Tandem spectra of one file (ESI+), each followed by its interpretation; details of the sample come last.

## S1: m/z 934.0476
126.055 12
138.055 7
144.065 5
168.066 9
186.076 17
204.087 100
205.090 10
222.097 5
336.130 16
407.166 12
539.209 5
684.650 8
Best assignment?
Fragments with one fitting formula: 168.066 C8H10NO3+, 144.065 C6H10NO3+, 126.055 C6H8NO2+. No formula scored well. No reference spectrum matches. Retention time: 22.0 min.

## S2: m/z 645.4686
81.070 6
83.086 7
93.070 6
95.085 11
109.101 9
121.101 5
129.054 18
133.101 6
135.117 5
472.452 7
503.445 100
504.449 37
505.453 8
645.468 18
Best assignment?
Ion formula probably C37H66NaO7+. Retention time: 24.7 min.

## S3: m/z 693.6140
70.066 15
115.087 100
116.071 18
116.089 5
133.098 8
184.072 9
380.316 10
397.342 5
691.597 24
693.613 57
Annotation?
C42H81N2O5+; most likely C42H80N2O5 as [M+H]+. No structure assigned. Class: Carboxylic acids and derivatives. Retention time: 24.7 min.
Structure candidates for C42H80N2O5 [M+H]+, most likely first: CCCCCCCCCCCCCCCC(CC(=O)NC(CCCN)C(=O)O)OC(=O)CCCCCCCCCC1CC1CCCCCC, p=0.24 | CCCCCCCCCC=CCCCCCCCC(=O)OC(CCCCCCCCC)CCCCCCCC(=O)NC(CCCN)C(=O)O, p=0.03 | CCCCCCCCC=CCCCCCCCCC(=O)OC(CCCCCCCCCCCCCCC)CC(=O)NC(CCCN)C(=O)O (in silico), p=0.03 | not listed, p=0.70

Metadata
Species: Pseudoceratina (sponge)
Sample metadata: material: frozen sponge tissue; method: C18 reversed phase, positive ESI, Bruker ImpactII Qq-TOF; extract: dichloromethane-methanol (1:1)
Dataset: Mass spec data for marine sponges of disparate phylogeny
